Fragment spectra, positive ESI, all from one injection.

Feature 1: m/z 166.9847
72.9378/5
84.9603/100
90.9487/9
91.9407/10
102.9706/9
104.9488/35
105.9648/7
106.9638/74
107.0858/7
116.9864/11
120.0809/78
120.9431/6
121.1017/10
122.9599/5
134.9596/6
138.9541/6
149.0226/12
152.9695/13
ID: Reads as inorganic or metal-containing ion. Retention 6.6 min. CE 30.

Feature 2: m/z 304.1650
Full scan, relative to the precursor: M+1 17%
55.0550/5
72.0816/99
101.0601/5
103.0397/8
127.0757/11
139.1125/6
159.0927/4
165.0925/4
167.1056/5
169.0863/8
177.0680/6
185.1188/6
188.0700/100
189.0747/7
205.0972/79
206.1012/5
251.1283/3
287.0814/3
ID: Likely Val-trp, CC(C)C(N)C(=O)NC(Cc1c[nH]c2ccccc12)C(=O)O or a close isomer (C16H21N3O3, [M+H]+). Class: Carboxylic acids and derivatives. Retention 6.6 min. CE 30.
Ranked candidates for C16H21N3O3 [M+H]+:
  Val-trp, CC(C)C(N)C(=O)NC(Cc1c[nH]c2ccccc12)C(=O)O (0.85)
  something else (0.15)
Assigned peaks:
  m/z 55.0550 C4H7+
  m/z 72.0816 C4H10N+
  m/z 101.0601 C5H9O2+
  m/z 103.0397 C4H7O3+
  m/z 127.0757 C7H11O2+ (loss of C9H11N3O)
  m/z 139.1125 C9H15O+ (loss of C7H7N3O2)
  m/z 165.0925 C10H13O2+ (loss of C6H9N3O)
  m/z 169.0863 C9H13O3+ (loss of C7H9N3)
  m/z 185.1188 C10H17O3+ (loss of C6H5N3)
  m/z 205.0972 C11H13N2O2+ (loss of C5H9NO)

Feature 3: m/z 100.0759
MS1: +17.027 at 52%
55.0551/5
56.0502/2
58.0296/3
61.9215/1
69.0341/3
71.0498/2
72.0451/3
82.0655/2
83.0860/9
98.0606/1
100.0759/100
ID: Tentative composition C5H10NO+. Retention 6.7 min. CE 30.
Assigned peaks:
  m/z 55.0551 C4H7+ (loss of CH3NO)
  m/z 56.0502 C3H6N+ (loss of C2H4O)
  m/z 58.0296 C2H4NO+ (loss of C3H6)
  m/z 69.0341 C4H5O+ (loss of CH5N)
  m/z 71.0498 C4H7O+ (loss of CH3N)
  m/z 72.0451 C3H6NO+ (loss of C2H4)
  m/z 82.0655 C5H8N+ (loss of H2O)
  m/z 100.0759 C5H10NO+ (precursor)

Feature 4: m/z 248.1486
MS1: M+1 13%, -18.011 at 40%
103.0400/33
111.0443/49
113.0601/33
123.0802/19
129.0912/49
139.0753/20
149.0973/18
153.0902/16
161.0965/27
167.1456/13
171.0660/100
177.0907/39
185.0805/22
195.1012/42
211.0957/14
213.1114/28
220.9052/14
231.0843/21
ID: Ion C11H22NO5+, likely [M+NH4]+ of C11H18O5; structure open. Retention 6.5 min. CE 30.
Assigned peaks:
  m/z 103.0400 C4H7O3+ (loss of C7H15NO2)
  m/z 111.0443 C6H7O2+ (loss of C5H15NO3)
  m/z 113.0601 C6H9O2+ (loss of C5H13NO3)
  m/z 123.0802 C8H11O+ (loss of C3H11NO4)
  m/z 129.0912 C7H13O2+ (loss of C4H9NO3)
  m/z 139.0753 C8H11O2+ (loss of C3H11NO3)
  m/z 149.0973 C10H13O+ (loss of CH9NO4)
  m/z 171.0660 C8H11O4+ (loss of C3H11NO)
  m/z 177.0907 C11H13O2+ (loss of H9NO3)
  m/z 185.0805 C9H13O4+ (loss of C2H9NO)

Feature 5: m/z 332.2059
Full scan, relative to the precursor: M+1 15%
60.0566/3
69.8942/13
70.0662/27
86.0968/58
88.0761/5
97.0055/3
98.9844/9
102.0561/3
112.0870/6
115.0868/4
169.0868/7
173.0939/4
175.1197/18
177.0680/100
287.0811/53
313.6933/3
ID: Tentative composition C16H30NO6+. The call may need more than this one scan. Much of the strong signal is not assigned to this ion. Retention 6.7 min. CE 30.

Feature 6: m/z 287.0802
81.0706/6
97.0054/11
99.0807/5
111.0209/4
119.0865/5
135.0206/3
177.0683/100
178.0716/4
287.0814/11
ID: [M+H]+ of C9H20O6P2, probably CCC1(COP(C)(=O)OC)COP(C)(=O)OC1. Class: Organooxygen compounds. Retention 6.6 min. CE 30.
Ranked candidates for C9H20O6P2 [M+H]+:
  CCC1(COP(C)(=O)OC)COP(C)(=O)OC1 (0.78)
  something else (0.22)
Assigned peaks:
  m/z 81.0706 C6H9+
  m/z 97.0054 CH6O3P+ (loss of C8H15O3P)
  m/z 99.0807 C6H11O+ (loss of C3H10O5P2)
  m/z 119.0865 C9H11+ (loss of H10O6P2)
  m/z 177.0683 C7H14O3P+ from *CC1(CC)COP(C)(=O)OC1
  m/z 287.0814 C9H21O6P2+ (precursor)

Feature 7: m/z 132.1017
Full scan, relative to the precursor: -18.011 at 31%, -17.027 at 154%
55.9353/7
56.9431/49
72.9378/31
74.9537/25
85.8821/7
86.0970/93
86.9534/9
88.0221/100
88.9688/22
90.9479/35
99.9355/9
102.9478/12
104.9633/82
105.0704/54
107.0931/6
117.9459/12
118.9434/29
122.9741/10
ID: Ion formula C6H14NO2+; adduct and structure open. Much of the strong signal is not assigned to this ion. Retention 6.5 min. CE 30.

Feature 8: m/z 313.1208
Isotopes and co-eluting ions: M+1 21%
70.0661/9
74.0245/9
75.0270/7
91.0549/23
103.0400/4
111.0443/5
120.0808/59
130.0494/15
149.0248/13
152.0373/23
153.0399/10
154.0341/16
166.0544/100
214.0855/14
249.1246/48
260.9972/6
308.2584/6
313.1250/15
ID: Tentatively CS(=O)CCC(NC(=O)C(N)Cc1ccccc1)C(=O)O or a related isomer (C14H20N2O4S, [M+H]+). Class: Carboxylic acids and derivatives. Retention 6.6 min. CE 30.
Ranked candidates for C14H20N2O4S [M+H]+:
  CS(=O)CCC(NC(=O)C(N)Cc1ccccc1)C(=O)O (0.64)
  something else (0.36)
Assigned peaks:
  m/z 70.0661 C4H8N+
  m/z 74.0245 C2H4NO2+
  m/z 75.0270 C3H7S+
  m/z 91.0549 C7H7+
  m/z 103.0400 C4H7O3+
  m/z 111.0443 C6H7O2+
  m/z 120.0808 C8H10N+ (loss of C6H11NO4S)
  m/z 130.0494 C5H8NO3+ (loss of C9H13NOS)
  m/z 149.0248 C8H5O3+ (loss of C6H16N2OS)
  m/z 166.0544 C5H12NO3S+ (loss of C9H9NO)
  m/z 249.1246 C13H17N2O3+ (loss of CH4OS)
  m/z 313.1250 C14H21N2O4S+ (precursor)

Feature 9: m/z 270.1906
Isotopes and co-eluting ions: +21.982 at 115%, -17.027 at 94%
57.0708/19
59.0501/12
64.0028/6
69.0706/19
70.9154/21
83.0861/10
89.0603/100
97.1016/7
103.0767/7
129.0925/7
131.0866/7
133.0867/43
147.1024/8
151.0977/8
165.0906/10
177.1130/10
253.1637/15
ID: Tentative composition C11H28NO6+. Retention 6.6 min. CE 30.
Assigned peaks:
  m/z 57.0708 C4H9+
  m/z 59.0501 C3H7O+
  m/z 69.0706 C5H9+
  m/z 83.0861 C6H11+ (loss of C5H17NO6)
  m/z 89.0603 C4H9O2+ (loss of C7H19NO4)
  m/z 97.1016 C7H13+ (loss of C4H15NO6)
  m/z 131.0866 C10H11+ (loss of CH17NO6)
  m/z 133.0867 C6H13O3+ (loss of C5H15NO3)
  m/z 147.1024 C7H15O3+ (loss of C4H13NO3)
  m/z 151.0977 C6H15O4+ (loss of C5H13NO2)
  m/z 177.1130 C8H17O4+ (loss of C3H11NO2)

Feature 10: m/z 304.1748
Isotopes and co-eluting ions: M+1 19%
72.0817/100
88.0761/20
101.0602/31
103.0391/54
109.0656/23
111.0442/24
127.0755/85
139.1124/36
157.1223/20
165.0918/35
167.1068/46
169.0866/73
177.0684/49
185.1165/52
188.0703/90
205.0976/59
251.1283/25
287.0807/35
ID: Tentative composition C14H26NO6+. Retention 6.7 min. CE 30.
Assigned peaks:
  m/z 101.0602 C5H9O2+
  m/z 103.0391 C4H7O3+
  m/z 109.0656 C7H9O+ (loss of C7H17NO5)
  m/z 111.0442 C6H7O2+ (loss of C8H19NO4)
  m/z 127.0755 C7H11O2+ (loss of C7H15NO4)
  m/z 139.1124 C9H15O+ (loss of C5H11NO5)
  m/z 157.1223 C9H17O2+ (loss of C5H9NO4)
  m/z 165.0918 C10H13O2+ (loss of C4H13NO4)
  m/z 167.1068 C10H15O2+ (loss of C4H11NO4)
  m/z 169.0866 C9H13O3+ (loss of C5H13NO3)
  m/z 188.0703 C11H10NO2+ (loss of C3H16O4)
  m/z 251.1283 C14H19O4+ (loss of 2 H2O + NH3)

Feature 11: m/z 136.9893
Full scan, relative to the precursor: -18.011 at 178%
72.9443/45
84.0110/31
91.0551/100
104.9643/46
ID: Reads as iron adduct ion (FeC2H9O3+). This scan alone may not settle the call. Retention 6.7 min. CE 30.

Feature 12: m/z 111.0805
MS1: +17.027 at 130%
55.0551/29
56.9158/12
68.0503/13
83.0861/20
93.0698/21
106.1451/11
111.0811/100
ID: Ion C7H11O+, likely [M+H]+ of C7H10O; structure open. Retention 6.6 min. CE 30.
Assigned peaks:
  m/z 55.0551 C4H7+ (loss of C3H4O)
  m/z 83.0861 C6H11+ (loss of CO)
  m/z 93.0698 C7H9+ (loss of H2O)
  m/z 111.0811 C7H11O+ (precursor)

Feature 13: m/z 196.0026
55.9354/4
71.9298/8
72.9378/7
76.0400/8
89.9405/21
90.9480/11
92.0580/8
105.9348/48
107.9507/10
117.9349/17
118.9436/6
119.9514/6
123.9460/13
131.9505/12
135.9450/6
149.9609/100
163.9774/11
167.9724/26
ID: Reads as inorganic or metal-containing ion. Retention 6.7 min. CE 30.

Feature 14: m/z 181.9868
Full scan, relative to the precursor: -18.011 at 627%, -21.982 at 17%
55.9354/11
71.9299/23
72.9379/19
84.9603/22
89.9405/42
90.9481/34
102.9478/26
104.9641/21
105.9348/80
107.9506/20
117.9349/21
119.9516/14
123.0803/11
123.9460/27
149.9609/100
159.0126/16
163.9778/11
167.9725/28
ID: Reads as inorganic or metal-containing ion. Retention 6.7 min. CE 30.

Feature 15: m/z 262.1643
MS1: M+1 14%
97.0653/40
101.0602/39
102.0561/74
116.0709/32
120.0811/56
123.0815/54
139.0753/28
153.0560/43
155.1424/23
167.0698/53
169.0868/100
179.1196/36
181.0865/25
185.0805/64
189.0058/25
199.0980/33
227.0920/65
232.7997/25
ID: Ion formula C12H24NO5+; adduct and structure open. This scan alone may not settle the call. Retention 6.6 min. CE 30.
Assigned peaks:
  m/z 97.0653 C6H9O+ (loss of C6H15NO4)
  m/z 101.0602 C5H9O2+ (loss of C7H15NO3)
  m/z 123.0815 C8H11O+ (loss of C4H13NO4)
  m/z 139.0753 C8H11O2+ (loss of C4H13NO3)
  m/z 169.0868 C9H13O3+ (loss of C3H11NO2)
  m/z 181.0865 C10H13O3+ (loss of C2H11NO2)
  m/z 185.0805 C9H13O4+ (loss of C3H11NO)
  m/z 199.0980 C10H15O4+ (loss of C2H9NO)

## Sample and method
Source: Homo sapiens
Acquired on: Agilent 6545 QTOF
Extract: 80% methanol
Genotype: control (empty vector)
Strain: MDA-MB-231
Material: breast cancer cells
Run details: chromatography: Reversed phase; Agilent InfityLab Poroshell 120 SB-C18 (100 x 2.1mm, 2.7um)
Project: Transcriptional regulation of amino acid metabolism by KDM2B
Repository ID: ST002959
